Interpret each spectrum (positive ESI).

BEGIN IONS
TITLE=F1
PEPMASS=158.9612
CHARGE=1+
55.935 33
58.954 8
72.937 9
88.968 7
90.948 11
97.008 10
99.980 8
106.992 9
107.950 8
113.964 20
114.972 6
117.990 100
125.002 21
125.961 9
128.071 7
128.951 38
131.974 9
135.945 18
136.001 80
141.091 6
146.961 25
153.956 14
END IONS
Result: Likely inorganic or metal-containing ion. Observed at 1.2 min.

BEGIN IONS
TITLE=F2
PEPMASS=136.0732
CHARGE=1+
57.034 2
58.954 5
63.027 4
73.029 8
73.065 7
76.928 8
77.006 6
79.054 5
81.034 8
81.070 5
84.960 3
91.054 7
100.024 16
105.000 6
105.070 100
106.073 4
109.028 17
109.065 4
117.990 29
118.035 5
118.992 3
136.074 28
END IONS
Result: Ion formula C6H11NNaO+; adduct and structure open. Another ion of the same compound would help confirm this. Some main peaks are unassigned, so the spectrum may be mixed. Observed at 1.2 min.

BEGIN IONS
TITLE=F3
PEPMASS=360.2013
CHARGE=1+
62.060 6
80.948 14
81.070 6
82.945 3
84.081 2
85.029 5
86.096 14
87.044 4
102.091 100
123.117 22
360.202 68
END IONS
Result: Ion C17H30NO7+, likely [M+H]+ of C17H29NO7; structure open. A better scan would help confirm this. Observed at 1.1 min.
Peak formulas, by exact mass: 360.202 = C17H30NO7+ (precursor); 123.117 = C9H15+; 102.091 = C5H12NO+; 87.044 = C4H7O2+; 86.096 = C5H12N+; 85.029 = C4H5O2+; 81.070 = C6H9+; 62.060 = C2H8NO+
Structure candidates for C17H29NO7 [M+H]+, most likely first: CC1(C)CC(OC(=O)CC(CC(=O)O)C(=O)O)CC(C)(C)N1CCO (in silico) 0.11; not listed 0.89

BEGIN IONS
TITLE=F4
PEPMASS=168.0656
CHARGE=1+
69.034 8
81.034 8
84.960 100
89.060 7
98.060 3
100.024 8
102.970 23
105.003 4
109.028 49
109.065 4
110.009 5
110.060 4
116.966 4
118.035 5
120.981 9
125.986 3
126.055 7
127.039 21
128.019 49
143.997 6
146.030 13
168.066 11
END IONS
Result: Ion formula C8H10NO3+; adduct and structure open. Some main peaks are unassigned, so the spectrum may be mixed. Observed at 1.2 min.

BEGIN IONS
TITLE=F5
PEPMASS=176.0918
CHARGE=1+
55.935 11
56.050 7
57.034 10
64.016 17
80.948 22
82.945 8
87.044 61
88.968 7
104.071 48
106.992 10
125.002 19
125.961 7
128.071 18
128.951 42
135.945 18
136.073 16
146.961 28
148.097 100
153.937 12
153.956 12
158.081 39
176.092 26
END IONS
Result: Best ion formula, uncertain: C7H14NO4+. Observed at 1.1 min.
Peak formulas, by exact mass: 176.092 = C7H14NO4+ (precursor); 158.081 = C7H12NO3+ (loss of H2O); 148.097 = C6H14NO3+ (loss of CO); 128.071 = C6H10NO2+ (loss of CH4O2); 104.071 = C4H10NO2+ (loss of C3H4O2); 87.044 = C4H7O2+ (loss of C3H7NO2); 57.034 = C3H5O+ (loss of C4H9NO3); 56.050 = C3H6N+ (loss of C4H8O4)

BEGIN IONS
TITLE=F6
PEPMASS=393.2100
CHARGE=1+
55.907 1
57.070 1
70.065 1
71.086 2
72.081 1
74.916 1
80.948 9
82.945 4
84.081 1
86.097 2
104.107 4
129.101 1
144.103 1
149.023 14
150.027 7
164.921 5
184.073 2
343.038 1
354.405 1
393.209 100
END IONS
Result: Low-mass fragments fit 104.107 C5H14NO+, 86.097 C5H12N+, 84.081 C5H10N+, 72.081 C4H10N+, 71.086 C5H11+, 70.065 C4H8N+, 57.070 C4H9+. Observed at 1.1 min.

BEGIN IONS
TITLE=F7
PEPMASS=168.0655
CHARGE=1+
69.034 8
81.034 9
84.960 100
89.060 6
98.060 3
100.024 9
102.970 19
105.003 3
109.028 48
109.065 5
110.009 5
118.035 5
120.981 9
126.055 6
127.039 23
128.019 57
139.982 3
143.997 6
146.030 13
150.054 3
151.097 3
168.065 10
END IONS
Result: Ion formula C8H10NO3+; adduct and structure open. Some main peaks are unassigned, so the spectrum may be mixed. Observed at 1.0 min.

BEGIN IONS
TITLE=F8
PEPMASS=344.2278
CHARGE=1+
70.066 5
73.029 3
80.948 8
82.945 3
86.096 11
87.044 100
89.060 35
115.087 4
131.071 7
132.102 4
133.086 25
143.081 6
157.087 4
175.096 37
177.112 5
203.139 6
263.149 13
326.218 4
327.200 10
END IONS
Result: [M+NH4]+ of C14H30O8, probably heptaethylene glycol, OCCOCCOCCOCCOCCOCCOCCO. Observed at 1.2 min.
Peak formulas, by exact mass: 327.200 = C14H31O8+ (loss of NH3); 263.149 = C12H23O6+ (loss of C2H11NO2); 177.112 = C8H17O4+ from *CCOCCOCCOCCO; 175.096 = C8H15O4+ (loss of C6H19NO4); 131.071 = C6H11O3+; 89.060 = C4H9O2+ from *CCOCCO; 87.044 = C4H7O2+
Structure candidates for C14H30O8 [M+NH4]+, most likely first: heptaethylene glycol, OCCOCCOCCOCCOCCOCCOCCO 0.84; not listed 0.16

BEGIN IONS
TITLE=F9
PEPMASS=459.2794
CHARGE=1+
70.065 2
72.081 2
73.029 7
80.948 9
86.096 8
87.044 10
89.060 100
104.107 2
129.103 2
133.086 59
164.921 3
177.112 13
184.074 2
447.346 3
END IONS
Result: [M+H]+ of C20H42O11; best candidate, uncertain: decaethylene glycol, OCCOCCOCCOCCOCCOCCOCCOCCOCCOCCO. Observed at 1.1 min.
Peak formulas, by exact mass: 177.112 = C8H17O4+; 89.060 = C4H9O2+; 87.044 = C4H7O2+; 73.029 = C3H5O2+
Structure candidates for C20H42O11 [M+H]+, most likely first: decaethylene glycol, OCCOCCOCCOCCOCCOCCOCCOCCOCCOCCO 0.66; not listed 0.34

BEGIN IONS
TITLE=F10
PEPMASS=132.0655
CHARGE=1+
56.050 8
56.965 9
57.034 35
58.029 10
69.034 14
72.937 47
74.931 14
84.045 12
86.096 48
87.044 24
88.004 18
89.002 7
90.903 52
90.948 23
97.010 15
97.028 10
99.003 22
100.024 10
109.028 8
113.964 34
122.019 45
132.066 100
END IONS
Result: Best ion formula, uncertain: C5H10NO3+. Some main peaks are unassigned, so the spectrum may be mixed. Observed at 1.1 min.

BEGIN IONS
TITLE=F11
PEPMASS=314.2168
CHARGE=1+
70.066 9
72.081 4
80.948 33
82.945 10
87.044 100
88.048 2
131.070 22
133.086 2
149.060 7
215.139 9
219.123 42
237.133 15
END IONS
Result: Best ion formula, uncertain: C13H32NO7+. The call may need more than this one scan. Observed at 1.2 min.
Peak formulas, by exact mass: 237.133 = C10H21O6+ (loss of C3H11NO); 219.123 = C10H19O5+ (loss of C3H13NO2); 149.060 = C9H9O2+ (loss of C4H23NO5); 131.070 = C6H11O3+ (loss of C7H21NO4); 87.044 = C4H7O2+
Structure candidates for C13H28O7 [M+NH4]+, most likely first: OCCCOCCOCCOCCOCCOCCO 0.15; hexaethylene glycol monomethyl ether, COCCOCCOCCOCCOCCOCCO 0.14; CC(O)COCCOCCOCCOCCOCCO 0.03; not listed 0.68

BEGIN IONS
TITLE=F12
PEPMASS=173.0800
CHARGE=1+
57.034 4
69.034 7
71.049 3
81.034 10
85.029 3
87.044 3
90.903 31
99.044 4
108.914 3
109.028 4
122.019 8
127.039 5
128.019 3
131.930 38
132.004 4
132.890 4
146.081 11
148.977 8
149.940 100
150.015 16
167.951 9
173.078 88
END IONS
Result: Low-mass fragments fit 127.039 C6H7O3+, 81.034 C5H5O+, 69.034 C4H5O+. Observed at 1.1 min.

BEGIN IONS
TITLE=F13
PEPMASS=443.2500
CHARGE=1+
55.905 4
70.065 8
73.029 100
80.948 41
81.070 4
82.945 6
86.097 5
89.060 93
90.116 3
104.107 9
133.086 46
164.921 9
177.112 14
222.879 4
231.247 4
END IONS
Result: Ion C19H39O11+, likely [M+H]+ of C19H38O11; structure open. Observed at 1.0 min.
Peak formulas, by exact mass: 177.112 = C8H17O4+; 89.060 = C4H9O2+; 81.070 = C6H9+; 73.029 = C3H5O2+
Structure candidates for C19H38O11 [M+H]+, most likely first: O=COCCOCCOCCOCCOCCOCCOCCOCCOCCO (in silico) 0.17; O=C(O)CCOCCOCCOCCOCCOCCOCCOCCOCCO 0.05; not listed 0.78

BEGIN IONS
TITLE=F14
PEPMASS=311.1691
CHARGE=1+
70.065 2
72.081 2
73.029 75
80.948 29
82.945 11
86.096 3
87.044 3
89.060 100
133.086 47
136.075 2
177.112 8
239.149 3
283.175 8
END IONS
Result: Tentatively O=COCCOCCOCCOCCOCCOCCO or a related isomer (C13H26O8, [M+H]+). Observed at 1.2 min.
Peak formulas, by exact mass: 283.175 = C12H27O7+ (loss of CO); 177.112 = C8H17O4+ (loss of C5H10O4); 89.060 = C4H9O2+; 73.029 = C3H5O2+
Structure candidates for C13H26O8 [M+H]+, most likely first: O=COCCOCCOCCOCCOCCOCCO 0.40; not listed 0.60

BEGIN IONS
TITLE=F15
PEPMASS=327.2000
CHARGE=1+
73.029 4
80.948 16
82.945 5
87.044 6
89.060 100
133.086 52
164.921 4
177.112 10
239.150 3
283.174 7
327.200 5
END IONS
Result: [M+H]+ of C14H30O8, probably heptaethylene glycol, OCCOCCOCCOCCOCCOCCOCCO. Class: Organooxygen compounds. Observed at 1.2 min.
Peak formulas, by exact mass: 327.200 = C14H31O8+ (precursor); 283.174 = C12H27O7+ (loss of C2H4O); 177.112 = C8H17O4+ from *CCOCCOCCOCCO; 89.060 = C4H9O2+ from *CCOCCO; 87.044 = C4H7O2+; 73.029 = C3H5O2+
Structure candidates for C14H30O8 [M+H]+, most likely first: heptaethylene glycol, OCCOCCOCCOCCOCCOCCOCCO 0.73; not listed 0.27

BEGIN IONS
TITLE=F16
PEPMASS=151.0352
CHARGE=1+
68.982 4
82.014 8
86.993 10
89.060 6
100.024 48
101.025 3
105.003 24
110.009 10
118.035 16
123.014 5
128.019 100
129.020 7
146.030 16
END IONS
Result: Reads as magnesium adduct ion (MgC5H7N2O2+). Observed at 1.1 min.

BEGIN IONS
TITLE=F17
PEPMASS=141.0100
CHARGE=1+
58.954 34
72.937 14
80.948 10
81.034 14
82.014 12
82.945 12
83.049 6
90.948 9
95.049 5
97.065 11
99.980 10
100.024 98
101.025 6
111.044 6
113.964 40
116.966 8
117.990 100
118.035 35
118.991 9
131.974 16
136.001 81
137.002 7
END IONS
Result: Low-mass fragments fit 81.034 C5H5O+. Observed at 1.0 min.

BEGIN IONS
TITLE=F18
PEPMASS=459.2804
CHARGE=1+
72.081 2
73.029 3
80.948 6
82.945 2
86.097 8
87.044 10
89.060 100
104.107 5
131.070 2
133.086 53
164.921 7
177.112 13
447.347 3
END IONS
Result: [M+H]+ of C20H42O11; best candidate, uncertain: decaethylene glycol, OCCOCCOCCOCCOCCOCCOCCOCCOCCOCCO. Observed at 1.0 min.
Peak formulas, by exact mass: 177.112 = C8H17O4+; 89.060 = C4H9O2+; 87.044 = C4H7O2+
Structure candidates for C20H42O11 [M+H]+, most likely first: decaethylene glycol, OCCOCCOCCOCCOCCOCCOCCOCCOCCOCCO 0.66; not listed 0.34

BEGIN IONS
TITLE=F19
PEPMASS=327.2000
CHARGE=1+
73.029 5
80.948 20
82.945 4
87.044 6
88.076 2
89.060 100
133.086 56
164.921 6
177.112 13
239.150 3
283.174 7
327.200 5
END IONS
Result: [M+H]+ of C14H30O8, probably heptaethylene glycol, OCCOCCOCCOCCOCCOCCOCCO. Class: Organooxygen compounds. Observed at 1.0 min.
Peak formulas, by exact mass: 327.200 = C14H31O8+ (precursor); 283.174 = C12H27O7+ (loss of C2H4O); 177.112 = C8H17O4+ from *CCOCCOCCOCCO; 89.060 = C4H9O2+ from *CCOCCO; 87.044 = C4H7O2+; 73.029 = C3H5O2+
Structure candidates for C14H30O8 [M+H]+, most likely first: heptaethylene glycol, OCCOCCOCCOCCOCCOCCOCCO 0.72; not listed 0.28

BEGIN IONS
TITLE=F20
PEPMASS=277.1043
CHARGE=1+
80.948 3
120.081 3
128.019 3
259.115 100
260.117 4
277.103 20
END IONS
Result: Best ion formula, uncertain: C10H22KO6+. Another ion of the same compound would help confirm this. Some main peaks are unassigned, so the spectrum may be mixed. Observed at 1.0 min.

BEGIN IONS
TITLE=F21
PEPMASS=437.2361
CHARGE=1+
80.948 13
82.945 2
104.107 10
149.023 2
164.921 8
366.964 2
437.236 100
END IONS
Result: Ion formula C18H38NaO10+; adduct and structure open. Another ion of the same compound would help confirm this. Observed at 0.9 min.

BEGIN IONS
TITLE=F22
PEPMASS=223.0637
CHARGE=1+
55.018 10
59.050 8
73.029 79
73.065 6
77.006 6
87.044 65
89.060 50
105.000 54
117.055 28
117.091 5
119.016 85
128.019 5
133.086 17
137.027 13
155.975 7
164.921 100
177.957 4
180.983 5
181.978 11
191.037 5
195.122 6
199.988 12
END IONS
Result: Best ion formula, uncertain: C8H15O5S+. The call may need more than this one scan. Observed at 1.2 min.
Peak formulas, by exact mass: 191.037 = C7H11O4S+ (loss of CH4O); 137.027 = C4H9O3S+ (loss of C4H6O2); 119.016 = C4H7O2S+ (loss of C4H8O3); 117.091 = C6H13O2+ (loss of C2H2O3S); 117.055 = C5H9O3+ (loss of C3H6O2S); 105.000 = C3H5O2S+ (loss of C5H10O3); 89.060 = C4H9O2+ (loss of C4H6O3S); 87.044 = C4H7O2+ (loss of C4H8O3S); 77.006 = C2H5OS+ (loss of C6H10O4); 73.065 = C4H9O+ (loss of C4H6O4S); 73.029 = C3H5O2+ (loss of C5H10O3S); 59.050 = C3H7O+ (loss of C5H8O4S); 55.018 = C3H3O+ (loss of C5H12O4S)
Structure candidates for C8H14O5S [M+H]+, most likely first: methyl 3-(3-methoxy-3-oxopropyl)sulfinylpropanoate, COC(=O)CCS(=O)CCC(=O)OC 0.38; not listed 0.62

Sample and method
Source given for the study: environmental samples
Instrument: Q Exactive
Preparation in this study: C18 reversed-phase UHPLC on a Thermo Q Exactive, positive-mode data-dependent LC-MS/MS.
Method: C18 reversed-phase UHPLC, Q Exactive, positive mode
Study: EMP 500 Metabolomics
